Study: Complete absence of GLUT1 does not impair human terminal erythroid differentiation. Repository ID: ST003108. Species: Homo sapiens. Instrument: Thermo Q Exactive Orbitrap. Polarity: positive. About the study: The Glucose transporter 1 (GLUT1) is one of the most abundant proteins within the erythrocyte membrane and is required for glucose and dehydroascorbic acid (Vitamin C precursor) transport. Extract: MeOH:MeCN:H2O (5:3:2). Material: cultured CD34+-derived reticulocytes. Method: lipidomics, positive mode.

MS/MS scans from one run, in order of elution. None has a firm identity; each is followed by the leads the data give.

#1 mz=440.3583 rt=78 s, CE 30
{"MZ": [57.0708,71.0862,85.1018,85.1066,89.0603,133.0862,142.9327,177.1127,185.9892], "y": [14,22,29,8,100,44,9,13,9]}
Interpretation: Tentatively CCCCCCCCCCOCCOCCOCCOCCOCCOCCO or a related isomer (C22H46O7, [M+NH4]+). Likely class: Organooxygen compounds. (p = 0.61).
Ranked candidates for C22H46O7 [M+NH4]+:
- CCCCCCCCCCOCCOCCOCCOCCOCCOCCO 61%
- CC(C)CCCCCCCOCCOCCOCCOCCOCCOCCO 6%
- none of these 33%
Peak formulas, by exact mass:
- 177.1127 C8H17O4+
- 133.0862 C6H13O3+
- 89.0603 C4H9O2+
- 85.1018 C6H13+
- 71.0862 C5H11+
- 57.0708 C4H9+

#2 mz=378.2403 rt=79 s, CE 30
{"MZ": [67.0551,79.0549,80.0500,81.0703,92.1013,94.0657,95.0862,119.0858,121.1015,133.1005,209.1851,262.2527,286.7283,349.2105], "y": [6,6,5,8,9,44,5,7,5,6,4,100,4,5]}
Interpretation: Ion formula C18H37NO5P+; adduct and structure open.

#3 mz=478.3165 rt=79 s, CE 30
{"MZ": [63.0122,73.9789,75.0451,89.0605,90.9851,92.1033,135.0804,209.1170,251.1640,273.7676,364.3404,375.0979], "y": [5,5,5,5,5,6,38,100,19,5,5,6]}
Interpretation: Tentatively CC(C)OCC(O)COc1ccc(C(C)(C)c2ccc(OCC(O)COC(C)C)cc2)cc1 or a related isomer (C27H40O6, [M+NH4]+). Likely class: Benzene and substituted derivatives. (p = 0.50).
Ranked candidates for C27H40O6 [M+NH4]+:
- CC(C)OCC(O)COc1ccc(C(C)(C)c2ccc(OCC(O)COC(C)C)cc2)cc1 41%
- none of these 59%
Peak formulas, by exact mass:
- 251.1640 C15H23O3+
- 209.1170 C12H17O3+
- 135.0804 C9H11O+
- 75.0451 C3H7O2+

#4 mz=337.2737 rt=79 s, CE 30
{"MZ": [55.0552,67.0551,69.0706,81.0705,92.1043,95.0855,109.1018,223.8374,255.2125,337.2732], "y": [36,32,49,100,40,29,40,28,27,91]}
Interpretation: A weak lead: MG 18:2, C21H38O4, [M+H-H2O]+. (p = 0.68).
Peak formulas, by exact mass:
- 337.2732 C21H37O3+ precursor
- 109.1018 C8H13+
- 95.0855 C7H11+
- 81.0705 C6H9+
- 69.0706 C5H9+
- 67.0551 C5H7+
- 55.0552 C4H7+

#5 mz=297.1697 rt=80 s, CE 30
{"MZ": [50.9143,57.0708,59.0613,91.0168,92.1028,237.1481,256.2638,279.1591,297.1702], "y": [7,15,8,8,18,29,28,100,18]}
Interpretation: Ion formula probably C16H25O5+. Another ion of the same compound would help confirm this. (p = 0.88).
Peak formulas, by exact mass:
- 297.1702 C16H25O5+ precursor
- 279.1591 C16H23O4+ (H2O lost)
- 57.0708 C4H9+

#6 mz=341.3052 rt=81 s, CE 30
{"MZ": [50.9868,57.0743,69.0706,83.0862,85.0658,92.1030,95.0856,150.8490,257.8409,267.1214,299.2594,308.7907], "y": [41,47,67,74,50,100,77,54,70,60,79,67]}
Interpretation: Ion formula probably C21H41O3+. Much of the strong signal is not assigned to this ion. The spectrum may be mixed.

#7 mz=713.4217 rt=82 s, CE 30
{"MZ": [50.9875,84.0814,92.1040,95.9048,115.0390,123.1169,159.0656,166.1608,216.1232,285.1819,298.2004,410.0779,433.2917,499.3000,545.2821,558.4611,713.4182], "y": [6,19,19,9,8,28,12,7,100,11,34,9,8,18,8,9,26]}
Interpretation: No confident formula. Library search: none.

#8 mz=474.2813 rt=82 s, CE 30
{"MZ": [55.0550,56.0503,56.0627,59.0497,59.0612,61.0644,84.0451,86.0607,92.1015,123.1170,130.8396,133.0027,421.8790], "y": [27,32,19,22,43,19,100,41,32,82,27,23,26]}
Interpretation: No confident formula. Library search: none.

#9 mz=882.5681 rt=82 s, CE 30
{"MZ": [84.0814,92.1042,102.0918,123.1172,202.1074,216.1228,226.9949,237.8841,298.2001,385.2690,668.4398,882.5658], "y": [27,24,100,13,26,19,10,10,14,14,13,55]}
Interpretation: No confident formula. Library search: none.

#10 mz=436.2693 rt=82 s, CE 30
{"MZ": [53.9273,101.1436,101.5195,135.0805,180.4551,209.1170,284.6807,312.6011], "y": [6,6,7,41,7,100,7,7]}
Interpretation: Ion formula probably C24H38NO6+. (p = 0.52).
Peak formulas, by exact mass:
- 209.1170 C12H17O3+
- 135.0805 C9H11O+

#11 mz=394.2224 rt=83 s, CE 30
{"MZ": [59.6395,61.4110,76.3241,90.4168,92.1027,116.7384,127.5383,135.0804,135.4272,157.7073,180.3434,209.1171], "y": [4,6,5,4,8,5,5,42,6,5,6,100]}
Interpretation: Bisphenol A bis(2,3-dihydroxypropyl) ether, CC(C)(c1ccc(OCC(O)CO)cc1)c1ccc(OCC(O)CO)cc1; C21H28O6, [M+NH4]+. No standard was run. Likely class: Benzene and substituted derivatives. (p = 0.93).
Ranked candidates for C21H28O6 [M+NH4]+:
- Bisphenol A bis(2,3-dihydroxypropyl) ether, CC(C)(c1ccc(OCC(O)CO)cc1)c1ccc(OCC(O)CO)cc1 93%
- none of these 7%
Peak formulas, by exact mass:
- 209.1171 C12H17O3+ from *C(C)(C)c1ccc(OCC(O)CO)cc1
- 135.0804 C9H11O+

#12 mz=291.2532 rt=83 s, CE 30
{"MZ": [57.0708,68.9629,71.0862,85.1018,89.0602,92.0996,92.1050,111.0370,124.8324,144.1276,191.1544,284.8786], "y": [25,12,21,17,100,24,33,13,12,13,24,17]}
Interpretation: Tentatively 2-[2-(2-decoxyethoxy)ethoxy]ethanol, CCCCCCCCCCOCCOCCOCCO or a related isomer (C16H34O4, [M+H]+). Likely class: Organooxygen compounds. (p = 0.56).
Ranked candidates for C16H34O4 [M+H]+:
- 2-[2-(2-decoxyethoxy)ethoxy]ethanol, CCCCCCCCCCOCCOCCOCCO 56%
- none of these 44%
Peak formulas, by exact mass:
- 85.1018 C6H13+
- 71.0862 C5H11+
- 57.0708 C4H9+

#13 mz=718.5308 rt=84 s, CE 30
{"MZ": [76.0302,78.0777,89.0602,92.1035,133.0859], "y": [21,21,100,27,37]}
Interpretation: Tentatively CCCCCCCCCCCOCCOCCOCCOCCOCCOCCOCCOCCOCCOCCOCCOCCO or a related isomer (C35H72O13, [M+NH4]+). (p = 0.51).
Ranked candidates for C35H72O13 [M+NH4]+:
- CCCCCCCCCCCOCCOCCOCCOCCOCCOCCOCCOCCOCCOCCOCCOCCO 26%
- none of these 74%
Peak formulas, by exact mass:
- 133.0859 C6H13O3+
- 89.0602 C4H9O2+
- 76.0302 C6H4+•

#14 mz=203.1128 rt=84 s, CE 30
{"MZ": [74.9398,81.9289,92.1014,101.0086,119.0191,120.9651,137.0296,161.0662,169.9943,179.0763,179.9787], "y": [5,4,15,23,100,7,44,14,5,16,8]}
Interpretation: Reads as magnesium adduct ion (MgC8H19O4+). (p = 0.80)

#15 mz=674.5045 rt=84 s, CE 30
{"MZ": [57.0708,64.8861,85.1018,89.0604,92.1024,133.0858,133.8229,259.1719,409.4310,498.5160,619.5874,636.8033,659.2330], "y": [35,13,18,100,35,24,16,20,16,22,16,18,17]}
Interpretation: Ion formula probably C33H72NO12+. (p = 0.51).
Peak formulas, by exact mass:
- 133.0858 C6H13O3+
- 89.0604 C4H9O2+
- 85.1018 C6H13+
- 57.0708 C4H9+
